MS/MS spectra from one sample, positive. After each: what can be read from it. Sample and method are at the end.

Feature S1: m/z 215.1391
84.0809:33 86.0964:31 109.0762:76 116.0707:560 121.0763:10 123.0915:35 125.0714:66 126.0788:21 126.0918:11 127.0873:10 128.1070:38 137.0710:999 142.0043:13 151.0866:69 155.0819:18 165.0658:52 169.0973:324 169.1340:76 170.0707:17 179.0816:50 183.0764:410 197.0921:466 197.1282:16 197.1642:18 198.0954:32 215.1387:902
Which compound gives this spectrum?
C10H19N2O3+; most likely C10H18N2O3 as [M+H]+. No structure assigned. Elutes at 33 s.
Annotated peaks: 109.0762: C6H9N2+; 116.0707: C5H10NO2+; 125.0714: C6H9N2O+; 137.0710: C7H9N2O+; 151.0866: C8H11N2O+; 169.0973: C8H13N2O2+; 169.1340: C9H17N2O+; 215.1387: precursor

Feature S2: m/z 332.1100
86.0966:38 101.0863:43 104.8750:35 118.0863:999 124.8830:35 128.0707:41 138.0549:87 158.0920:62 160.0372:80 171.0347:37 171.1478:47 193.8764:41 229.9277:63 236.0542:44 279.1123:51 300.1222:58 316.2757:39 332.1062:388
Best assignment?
C15H19NNaO6+; most likely C15H19NO6 as [M+Na]+. No structure assigned. A better scan would help confirm this. Elutes at 34 s.
Annotated peaks: 118.0863: C5H12NO2+; 128.0707: C6H10NO2+; 138.0549: C7H8NO2+; 160.0372: C7H7NNaO2+; 236.0542: C9H11NNaO5+

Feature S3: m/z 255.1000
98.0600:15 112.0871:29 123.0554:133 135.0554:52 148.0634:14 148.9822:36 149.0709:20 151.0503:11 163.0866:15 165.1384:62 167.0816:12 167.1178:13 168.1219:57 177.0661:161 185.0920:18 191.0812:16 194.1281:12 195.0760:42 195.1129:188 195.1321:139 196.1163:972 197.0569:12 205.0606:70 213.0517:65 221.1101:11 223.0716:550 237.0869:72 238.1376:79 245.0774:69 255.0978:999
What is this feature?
Fragments with one fitting formula: 123.0554 C6H7N2O+. Formula: undetermined. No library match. Elutes at 37 s.

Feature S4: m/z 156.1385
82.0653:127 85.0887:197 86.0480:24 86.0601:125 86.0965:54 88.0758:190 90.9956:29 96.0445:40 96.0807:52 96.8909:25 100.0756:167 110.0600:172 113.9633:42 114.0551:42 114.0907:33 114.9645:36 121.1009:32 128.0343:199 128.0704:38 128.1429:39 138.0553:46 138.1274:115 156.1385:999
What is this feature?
Ion formula C9H18NO+; adduct and structure open. Elutes at 39 s.
Annotated peaks: 82.0653: C5H8N+; 86.0601: C4H8NO+; 86.0965: C5H12N+; 88.0758: C4H10NO+; 96.0807: C6H10N+; 100.0756: C5H10NO+; 114.0907: C6H12NO+; 121.1009: C9H13+; 128.1429: C8H18N+; 138.1274: C9H16N+; 156.1385: precursor

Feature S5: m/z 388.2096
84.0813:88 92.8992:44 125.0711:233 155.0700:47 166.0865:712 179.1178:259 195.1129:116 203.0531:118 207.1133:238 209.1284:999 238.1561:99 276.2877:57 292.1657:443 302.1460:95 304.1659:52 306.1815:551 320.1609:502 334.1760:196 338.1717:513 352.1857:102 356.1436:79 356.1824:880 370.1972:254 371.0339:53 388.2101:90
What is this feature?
Precursor loses CH4O to 356.1824. Fragments with one fitting formula: 125.0711 C6H9N2O+, 84.0813 C5H10N+. Tentative formulas, best first: C17H30N3O7+ (95% of fragment height). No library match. Elutes at 39 s.

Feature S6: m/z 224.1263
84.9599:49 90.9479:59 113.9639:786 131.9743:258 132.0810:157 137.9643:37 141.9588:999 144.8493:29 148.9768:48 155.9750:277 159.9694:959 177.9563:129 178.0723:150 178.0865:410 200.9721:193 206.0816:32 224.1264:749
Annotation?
Likely inorganic or metal-containing ion. Elutes at 41 s.

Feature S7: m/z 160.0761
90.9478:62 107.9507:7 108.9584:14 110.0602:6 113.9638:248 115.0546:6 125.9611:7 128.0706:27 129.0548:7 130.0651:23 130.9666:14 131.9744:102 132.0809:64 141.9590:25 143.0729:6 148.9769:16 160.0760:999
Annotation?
Precursor loses CO to 132.0809. Fragments with one fitting formula: 132.0809 C9H10N+, 130.0651 C9H8N+. Formula: undetermined. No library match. Elutes at 42 s.

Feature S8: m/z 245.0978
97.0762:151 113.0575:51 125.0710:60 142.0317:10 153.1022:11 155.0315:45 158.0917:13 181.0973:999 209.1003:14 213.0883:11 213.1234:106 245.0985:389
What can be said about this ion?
Formula: undetermined. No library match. Elutes at 42 s.

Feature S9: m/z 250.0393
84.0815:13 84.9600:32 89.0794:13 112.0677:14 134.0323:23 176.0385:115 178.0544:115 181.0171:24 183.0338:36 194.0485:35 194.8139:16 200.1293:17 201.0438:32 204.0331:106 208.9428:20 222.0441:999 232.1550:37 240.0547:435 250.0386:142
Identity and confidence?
Likely calcium adduct ion: CaC10H12NO4+. Elutes at 43 s.

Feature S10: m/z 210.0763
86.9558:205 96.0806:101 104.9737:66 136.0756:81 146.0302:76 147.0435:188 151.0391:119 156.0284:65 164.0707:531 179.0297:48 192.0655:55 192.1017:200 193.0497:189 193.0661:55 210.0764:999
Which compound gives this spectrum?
C10H12NO4+; most likely C10H11NO4 as [M+H]+. No structure assigned. Elutes at 350 s.
Annotated peaks: 96.0806: C6H10N+; 136.0756: C8H10NO+; 147.0435: C9H7O2+; 151.0391: C8H7O3+; 156.0284: C6H6NO4+; 164.0707: C9H10NO2+; 192.0655: C10H10NO3+; 193.0497: C10H9O4+; 210.0764: precursor

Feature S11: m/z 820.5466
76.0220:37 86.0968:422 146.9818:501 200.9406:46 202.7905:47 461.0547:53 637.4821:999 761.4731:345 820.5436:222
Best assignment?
C44H80NNaO9P+; most likely C44H80NO9P as [M+Na]+. No structure assigned. Elutes at 1024 s.
Annotated peaks: 86.0968: C5H12N+; 146.9818: C2H5NaO4P+; 761.4731: C41H71NaO9P+; 820.5436: precursor

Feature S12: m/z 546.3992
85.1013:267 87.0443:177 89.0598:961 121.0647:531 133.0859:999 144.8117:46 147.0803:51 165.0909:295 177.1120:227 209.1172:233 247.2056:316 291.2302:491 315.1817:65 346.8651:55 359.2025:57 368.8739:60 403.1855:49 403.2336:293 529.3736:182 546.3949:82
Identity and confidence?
Tentatively CCCCCCCCCc1ccc(OCCOCCOCCOCCOCCOCCOCCO)cc1 or a related isomer (C29H52O8, [M+NH4]+). Class: Benzene and substituted derivatives. Elutes at 1044 s.
Annotated peaks: 85.1013: C6H13+; 87.0443: C4H7O2+; 121.0647: C8H9O+; 147.0803: C10H11O+; 165.0909: C10H13O2+; 209.1172: C12H17O3+; 247.2056: C17H27O+; 315.1817: C16H27O6+; 403.2336: C20H35O8+; 529.3736: C29H53O8+; 546.3949: precursor
Chance of each structure for C29H52O8 [M+NH4]+: CCCCCCCCCc1ccc(OCCOCCOCCOCCOCCOCCOCCO)cc1 22%; CCCCCCC(C)(C)c1ccc(OCCOCCOCCOCCOCCOCCOCCO)cc1 18%; something else 60%

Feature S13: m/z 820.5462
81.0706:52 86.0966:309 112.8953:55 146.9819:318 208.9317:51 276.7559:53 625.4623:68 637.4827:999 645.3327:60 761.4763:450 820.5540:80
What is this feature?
C44H80NNaO9P+; most likely C44H80NO9P as [M+Na]+. No structure assigned. Elutes at 1056 s.
Annotated peaks: 81.0706: C6H9+; 86.0966: C5H12N+; 146.9819: C2H5NaO4P+; 761.4763: C41H71NaO9P+; 820.5540: precursor

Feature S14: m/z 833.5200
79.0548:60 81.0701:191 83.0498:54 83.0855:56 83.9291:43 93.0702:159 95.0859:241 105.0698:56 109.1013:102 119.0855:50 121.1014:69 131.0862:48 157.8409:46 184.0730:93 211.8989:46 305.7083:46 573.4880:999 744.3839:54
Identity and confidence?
A weak lead: PI 34:3, C43H77O13P, [M+H]+. Elutes at 1058 s.
Annotated peaks: 79.0548: C6H7+; 81.0701: C6H9+; 83.0498: C5H7O+; 83.0855: C6H11+; 93.0702: C7H9+; 95.0859: C7H11+; 105.0698: C8H9+; 109.1013: C8H13+; 119.0855: C9H11+; 121.1014: C9H13+; 131.0862: C10H11+; 573.4880: C37H65O4+

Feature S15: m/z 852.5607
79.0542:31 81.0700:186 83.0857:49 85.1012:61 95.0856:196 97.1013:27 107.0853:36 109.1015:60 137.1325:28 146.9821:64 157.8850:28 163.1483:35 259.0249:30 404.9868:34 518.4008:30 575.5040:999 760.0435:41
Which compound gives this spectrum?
A weak lead: PI 34:2, C43H79O13P, [M+NH4]+. Elutes at 1085 s.
Annotated peaks: 81.0700: C6H9+; 83.0857: C6H11+; 85.1012: C6H13+; 95.0856: C7H11+; 109.1015: C8H13+; 575.5040: C37H67O4+

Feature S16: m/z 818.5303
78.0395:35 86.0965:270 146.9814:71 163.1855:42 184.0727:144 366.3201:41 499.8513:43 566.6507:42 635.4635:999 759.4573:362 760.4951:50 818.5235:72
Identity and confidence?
Precursor loses C3H9N to 759.4573. Fragments with one fitting formula: 86.0965 C5H12N+. Formula: undetermined. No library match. Elutes at 1095 s.

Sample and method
Species: Serratia plymuthica
MS platform: Q-Exactive
Study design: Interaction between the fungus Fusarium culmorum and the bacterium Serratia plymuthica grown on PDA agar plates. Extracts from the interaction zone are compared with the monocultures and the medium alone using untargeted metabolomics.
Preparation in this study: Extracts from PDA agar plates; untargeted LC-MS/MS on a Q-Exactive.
Medium: PDA agar
Treatment: monoculture
Data set: Fusarium - Serratia Interaction
Repository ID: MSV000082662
